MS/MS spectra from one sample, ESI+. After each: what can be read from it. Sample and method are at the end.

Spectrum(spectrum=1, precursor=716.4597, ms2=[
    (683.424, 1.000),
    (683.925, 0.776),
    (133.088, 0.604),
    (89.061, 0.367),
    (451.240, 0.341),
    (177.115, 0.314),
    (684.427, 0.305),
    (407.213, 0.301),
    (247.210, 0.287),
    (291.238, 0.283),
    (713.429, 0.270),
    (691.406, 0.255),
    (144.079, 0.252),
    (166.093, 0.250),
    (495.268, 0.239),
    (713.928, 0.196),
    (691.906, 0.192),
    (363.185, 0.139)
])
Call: By mass alone: 89.061 C4H9O2+. Commonly read as 89.061 (polyethylene glycol unit), though other structures fit. No formula scored well. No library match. Elutes at 6.9 min.

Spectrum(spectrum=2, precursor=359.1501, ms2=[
    (149.060, 1.000, "C9H9O2+"),
    (105.033, 0.376, "C7H5O+ benzoyl"),
    (150.063, 0.103),
    (106.036, 0.040)
])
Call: Likely Triethylene glycol dibenzoate, O=C(OCCOCCOCCOC(=O)c1ccccc1)c1ccccc1 (C20H22O6, [M+H]+). Elutes at 6.1 min.
Ranked candidates for C20H22O6 [M+H]+: Triethylene glycol dibenzoate, O=C(OCCOCCOCCOC(=O)c1ccccc1)c1ccccc1 (89%); not listed (11%)

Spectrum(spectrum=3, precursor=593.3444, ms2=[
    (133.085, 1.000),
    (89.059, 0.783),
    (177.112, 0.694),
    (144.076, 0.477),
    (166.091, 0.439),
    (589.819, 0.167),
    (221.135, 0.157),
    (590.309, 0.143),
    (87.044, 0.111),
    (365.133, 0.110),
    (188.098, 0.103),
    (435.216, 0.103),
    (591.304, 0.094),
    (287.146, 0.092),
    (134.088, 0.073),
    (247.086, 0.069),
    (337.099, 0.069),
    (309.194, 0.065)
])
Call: By mass alone: 89.059 C4H9O2+, 87.044 C4H7O2+. Commonly read as 89.059 (polyethylene glycol unit), though other structures fit. No formula scored well. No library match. Elutes at 4.1 min.

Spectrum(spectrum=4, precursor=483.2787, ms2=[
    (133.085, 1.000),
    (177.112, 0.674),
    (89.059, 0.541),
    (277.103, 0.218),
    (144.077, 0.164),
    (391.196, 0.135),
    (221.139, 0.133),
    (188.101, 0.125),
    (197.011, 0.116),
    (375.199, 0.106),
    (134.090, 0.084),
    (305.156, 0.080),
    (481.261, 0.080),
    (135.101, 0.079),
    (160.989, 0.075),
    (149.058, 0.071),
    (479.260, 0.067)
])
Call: By mass alone: 135.101 C6H15O3+, 89.059 C4H9O2+. Commonly read as 89.059 (polyethylene glycol unit), though other structures fit. No formula scored well. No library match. Elutes at 3.9 min.

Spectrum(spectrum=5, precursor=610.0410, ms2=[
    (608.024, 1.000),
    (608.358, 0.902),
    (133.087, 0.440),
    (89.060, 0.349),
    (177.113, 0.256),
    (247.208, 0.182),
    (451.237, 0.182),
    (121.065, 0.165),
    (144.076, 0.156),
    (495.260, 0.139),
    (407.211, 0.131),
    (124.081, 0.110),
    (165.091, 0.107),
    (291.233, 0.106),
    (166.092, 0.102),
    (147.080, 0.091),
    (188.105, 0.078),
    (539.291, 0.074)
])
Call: By mass alone: 89.060 C4H9O2+. Commonly read as 89.060 (polyethylene glycol unit), though other structures fit. No formula scored well. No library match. Elutes at 6.8 min.

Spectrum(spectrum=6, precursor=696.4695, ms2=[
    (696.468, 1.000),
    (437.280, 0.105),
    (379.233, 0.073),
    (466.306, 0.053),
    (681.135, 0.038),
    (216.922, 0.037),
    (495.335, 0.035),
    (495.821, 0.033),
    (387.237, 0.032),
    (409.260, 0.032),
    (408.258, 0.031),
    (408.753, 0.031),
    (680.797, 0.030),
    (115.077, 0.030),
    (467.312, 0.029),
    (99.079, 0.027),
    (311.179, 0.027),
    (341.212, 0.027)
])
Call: By mass alone: 115.077 C6H11O2+. Formula candidates: C38H66NO10+ (71% of fragment height). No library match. Elutes at 11.8 min.

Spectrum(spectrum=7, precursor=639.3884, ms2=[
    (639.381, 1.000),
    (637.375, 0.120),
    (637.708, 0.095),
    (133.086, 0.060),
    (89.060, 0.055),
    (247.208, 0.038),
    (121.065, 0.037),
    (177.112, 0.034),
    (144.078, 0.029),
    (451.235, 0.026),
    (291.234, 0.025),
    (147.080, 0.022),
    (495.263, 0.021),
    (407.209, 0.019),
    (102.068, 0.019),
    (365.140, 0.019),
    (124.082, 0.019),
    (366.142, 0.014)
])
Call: By mass alone: 89.060 C4H9O2+. Commonly read as 89.060 (polyethylene glycol unit), though other structures fit. No formula scored well. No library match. Elutes at 6.8 min.

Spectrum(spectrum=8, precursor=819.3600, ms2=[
    (819.359, 1.000, "C44H52N4NaO10+ (precursor)"),
    (759.335, 0.320, "C42H48N4NaO8+ loss of C2H4O2"),
    (699.316, 0.138),
    (760.340, 0.105),
    (183.116, 0.091),
    (265.101, 0.072),
    (639.300, 0.064),
    (815.815, 0.053),
    (700.314, 0.052),
    (816.522, 0.048),
    (459.231, 0.040),
    (519.253, 0.037),
    (815.485, 0.036),
    (321.165, 0.034),
    (816.155, 0.033),
    (579.267, 0.033),
    (337.106, 0.029),
    (520.266, 0.027)
])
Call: Best ion formula, uncertain: C44H52N4NaO10+. Elutes at 6.4 min.

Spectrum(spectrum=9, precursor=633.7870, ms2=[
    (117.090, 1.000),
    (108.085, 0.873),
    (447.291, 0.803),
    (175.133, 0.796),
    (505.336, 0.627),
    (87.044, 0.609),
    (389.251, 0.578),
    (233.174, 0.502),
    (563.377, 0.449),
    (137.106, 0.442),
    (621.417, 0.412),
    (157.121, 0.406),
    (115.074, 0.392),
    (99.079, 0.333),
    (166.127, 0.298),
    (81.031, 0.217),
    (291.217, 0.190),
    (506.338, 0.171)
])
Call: By mass alone: 87.044 C4H7O2+. No formula scored well. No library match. Elutes at 11.1 min.

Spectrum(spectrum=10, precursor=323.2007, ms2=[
    (137.000, 1.000, "C3H6O4P+"),
    (109.006, 0.118, "C2H6O3P+"),
    (155.011, 0.106),
    (138.003, 0.043),
    (105.035, 0.043, "C7H5O+"),
    (227.060, 0.033)
])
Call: Ion C15H32O5P+, likely [M+H]+ of C15H31O5P; structure open. Likely class: Organic phosphonic acids and derivatives. Elutes at 6.5 min.
Ranked candidates for C15H31O5P [M+H]+: butyl 3-dibutoxyphosphorylpropanoate, CCCCOC(=O)CCP(=O)(OCCCC)OCCCC (49%); not listed (51%)

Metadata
Organism or sample type: Homo sapiens
Mass spectrometer: maXis
Study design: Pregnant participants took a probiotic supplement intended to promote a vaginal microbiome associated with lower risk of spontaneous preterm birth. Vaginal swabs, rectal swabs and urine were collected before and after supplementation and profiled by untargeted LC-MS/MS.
Treatment: after probiotic supplement
Material: rectal swab
Method: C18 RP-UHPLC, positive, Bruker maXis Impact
Clinical group: pregnant
Project: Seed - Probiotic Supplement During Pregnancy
Keywords: vaginal swabs, rectal swabs, urine, probiotic, pregnant
